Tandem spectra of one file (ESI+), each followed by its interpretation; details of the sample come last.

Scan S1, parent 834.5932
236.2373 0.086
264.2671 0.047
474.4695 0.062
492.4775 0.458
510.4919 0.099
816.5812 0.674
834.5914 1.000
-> A weak lead: Hex2Cer 32:1;O2, C44H83NO13, [M+H]+. Confidence 0.57. Eluted at 312 s.
Assigned peaks: 236.2373 C16H30N+; 264.2671 C18H34N+; 474.4695 C32H60NO+; 492.4775 C32H62NO2+; 816.5812 C44H82NO12+; 834.5914 C44H84NO13+ (precursor)

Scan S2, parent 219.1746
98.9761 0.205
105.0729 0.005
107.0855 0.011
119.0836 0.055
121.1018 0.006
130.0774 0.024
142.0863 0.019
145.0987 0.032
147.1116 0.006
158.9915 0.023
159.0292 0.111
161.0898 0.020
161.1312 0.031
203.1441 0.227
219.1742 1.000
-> The ion is C15H23O+. This scan alone may not settle the call. Eluted at 343 s.

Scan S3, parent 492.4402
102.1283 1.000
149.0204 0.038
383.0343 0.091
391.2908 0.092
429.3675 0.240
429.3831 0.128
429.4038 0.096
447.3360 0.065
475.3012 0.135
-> Fragments with one fitting formula: 102.1283 C6H16N+. Tentative formulas, best first: C31H58NO3+, score 0.12. Eluted at 331 s.

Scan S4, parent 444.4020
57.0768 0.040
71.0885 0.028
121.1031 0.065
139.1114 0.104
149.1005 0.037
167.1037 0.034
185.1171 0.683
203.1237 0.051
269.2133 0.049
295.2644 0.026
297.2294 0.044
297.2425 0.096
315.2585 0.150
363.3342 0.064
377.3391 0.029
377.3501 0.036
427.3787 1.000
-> Ion formula probably C26H54NO4+. This ion alone may not settle the call. Confidence 0.68. Eluted at 331 s.
Assigned peaks: 139.1114 C9H15O+; 185.1171 C10H17O3+; 427.3787 C26H51O4+

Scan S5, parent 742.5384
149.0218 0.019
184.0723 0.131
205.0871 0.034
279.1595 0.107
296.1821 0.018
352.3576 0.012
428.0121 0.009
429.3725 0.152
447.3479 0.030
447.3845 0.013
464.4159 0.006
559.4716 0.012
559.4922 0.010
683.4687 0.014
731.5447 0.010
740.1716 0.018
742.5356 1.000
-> Ion formula probably C41H77NO8P+. Eluted at 328 s.
Assigned peaks: 184.0723 C5H15NO4P+; 205.0871 C12H13O3+; 279.1595 C16H23O4+; 352.3576 C23H46NO+; 429.3725 C29H49O2+; 447.3479 C28H47O4+; 447.3845 C29H51O3+; 559.4716 C36H63O4+; 683.4687 C38H68O8P+; 742.5356 C41H77NO8P+ (precursor)

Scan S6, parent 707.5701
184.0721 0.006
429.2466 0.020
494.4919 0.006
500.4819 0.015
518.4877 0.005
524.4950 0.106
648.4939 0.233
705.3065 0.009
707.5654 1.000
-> Tentative formulas, best first: C38H80N2O7P+, score 0.10. Eluted at 315 s.

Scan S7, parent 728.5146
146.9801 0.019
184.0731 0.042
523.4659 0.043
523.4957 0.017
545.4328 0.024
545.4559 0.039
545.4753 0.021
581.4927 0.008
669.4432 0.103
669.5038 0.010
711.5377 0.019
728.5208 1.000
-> Ion C38H76NNaO8P+, likely [M+Na]+ of C38H76NO8P; structure open. Class: Glycerophospholipids. Confidence 0.70. Eluted at 356 s.
Assigned peaks: 669.4432 C35H67NaO8P+; 728.5208 C38H76NNaO8P+ (precursor)

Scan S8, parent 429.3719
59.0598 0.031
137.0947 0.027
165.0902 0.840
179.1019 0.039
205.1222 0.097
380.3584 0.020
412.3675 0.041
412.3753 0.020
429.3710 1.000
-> Ion C29H49O2+, likely [M+H]+ of C29H48O2; structure open. Class: Prenol lipids. Confidence 0.82. Eluted at 310 s.
Assigned peaks: 165.0902 C10H13O2+; 205.1222 C13H17O2+; 429.3710 C29H49O2+ (precursor)
Candidates for C29H48O2 [M+H]+, with the chance of each: Cc1c(C)c2c(c(C)c1O)CCC(C)(C=CCC(C)CCCC(C)CCCC(C)C)O2: 0.19; Cc1c(C)c2c(c(C)c1O)CCC(C)(CCCC(C)CCCC(C)CCC1CC1C)O2: 0.05; C=C(C)C(CCC(C)CCCC(C)C)CCC1(C)CCc2c(C)c(O)c(C)c(C)c2O1: 0.04; CCCCCCCCCCCCCC=CCC1(C)CCc2c(C)c(O)c(C)c(C)c2O1: 0.03; not listed: 0.69

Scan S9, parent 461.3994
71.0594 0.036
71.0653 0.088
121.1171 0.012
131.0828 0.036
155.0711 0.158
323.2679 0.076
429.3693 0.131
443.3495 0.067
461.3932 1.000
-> Fragments with one fitting formula: 155.0711 C8H11O3+, 71.0594 C3H7N2+. Eluted at 311 s.

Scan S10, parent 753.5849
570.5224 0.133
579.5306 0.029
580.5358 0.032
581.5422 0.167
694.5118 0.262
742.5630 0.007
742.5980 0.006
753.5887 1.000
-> A weak lead: SM 36:1;O2, C41H83N2O6P, [M+Na]+. Confidence 0.57. Eluted at 389 s.
Assigned peaks: 694.5118 C38H74NNaO6P+; 753.5887 C41H83N2NaO6P+ (precursor)

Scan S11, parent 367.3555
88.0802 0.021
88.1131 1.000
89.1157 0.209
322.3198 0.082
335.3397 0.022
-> Ion formula probably C24H47O2+. Much of the strong signal is not assigned to this ion. Eluted at 300 s.

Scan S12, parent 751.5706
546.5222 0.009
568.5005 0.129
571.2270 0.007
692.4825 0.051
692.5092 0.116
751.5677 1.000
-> Ion C41H81N2NaO6P+, likely [M+Na]+ of C41H81N2O6P; structure open. Class: Sphingolipids. This scan alone may not settle the call. Confidence 0.77. Eluted at 362 s.

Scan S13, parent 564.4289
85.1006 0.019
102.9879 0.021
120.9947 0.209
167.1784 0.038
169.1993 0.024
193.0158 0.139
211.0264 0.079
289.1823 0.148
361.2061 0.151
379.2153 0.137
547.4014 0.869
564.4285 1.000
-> Tentatively Propanoic acid, 3,3'-sulfonylbis-, didodecyl ester, CCCCCCCCCCCCOC(=O)CCS(=O)(=O)CCC(=O)OCCCCCCCCCCCC or a related isomer (C30H58O6S, [M+NH4]+). Confidence 0.61. Eluted at 353 s.
Assigned peaks: 120.9947 C3H5O3S+; 167.1784 C12H23+; 289.1823 C15H29O3S+; 379.2153 C18H35O6S+; 547.4014 C30H59O6S+; 564.4285 C30H62NO6S+ (precursor)
Candidates for C30H58O6S [M+NH4]+, with the chance of each: Propanoic acid, 3,3'-sulfonylbis-, didodecyl ester, CCCCCCCCCCCCOC(=O)CCS(=O)(=O)CCC(=O)OCCCCCCCCCCCC: 0.61; not listed: 0.39

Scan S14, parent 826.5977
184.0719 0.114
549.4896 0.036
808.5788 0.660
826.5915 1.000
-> Ion formula probably C46H85NO9P+. This scan alone may not settle the call. Eluted at 317 s.

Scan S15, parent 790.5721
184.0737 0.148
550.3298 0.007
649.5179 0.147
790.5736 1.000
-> Probably PC O-38:7, C46H80NO7P, as [M+H]+. Confidence 0.86. Eluted at 382 s.
Assigned peaks: 184.0737 C5H15NO4P+; 550.3298 C30H49NO6P+; 790.5736 C46H81NO7P+ (precursor)

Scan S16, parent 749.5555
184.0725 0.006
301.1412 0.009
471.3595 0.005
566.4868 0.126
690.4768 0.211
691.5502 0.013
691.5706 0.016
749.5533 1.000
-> The ion is C41H79N2NaO6P+. Eluted at 328 s.

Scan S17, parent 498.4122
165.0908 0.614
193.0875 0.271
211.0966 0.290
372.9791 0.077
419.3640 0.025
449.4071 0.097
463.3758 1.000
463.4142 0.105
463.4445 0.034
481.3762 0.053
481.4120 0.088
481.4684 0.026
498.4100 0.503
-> Mass differences fit H2O + NH3 to 463.3758. Tentative formulas, best first: C29H56NO5+, score 0.21. Eluted at 331 s.

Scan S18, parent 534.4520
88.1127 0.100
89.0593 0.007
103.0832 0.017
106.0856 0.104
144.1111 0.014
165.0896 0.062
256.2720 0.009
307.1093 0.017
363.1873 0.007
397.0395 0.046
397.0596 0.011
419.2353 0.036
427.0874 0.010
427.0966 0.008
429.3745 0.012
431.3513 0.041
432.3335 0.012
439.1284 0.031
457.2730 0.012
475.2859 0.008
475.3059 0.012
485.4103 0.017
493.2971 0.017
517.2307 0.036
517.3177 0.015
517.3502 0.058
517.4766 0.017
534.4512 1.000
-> Ion formula probably C33H60NO4+. Eluted at 324 s.

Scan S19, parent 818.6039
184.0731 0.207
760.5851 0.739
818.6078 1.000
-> Ion formula probably C48H85NO7P+. This scan alone may not settle the call. Eluted at 396 s.

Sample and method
Run type: pooled QC
Method: positive mode QTOF lipidomics
Dataset: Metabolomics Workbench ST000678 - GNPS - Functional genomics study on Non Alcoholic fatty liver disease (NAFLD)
Keywords: Metabolomics Workbench, ST000678, MS analysis
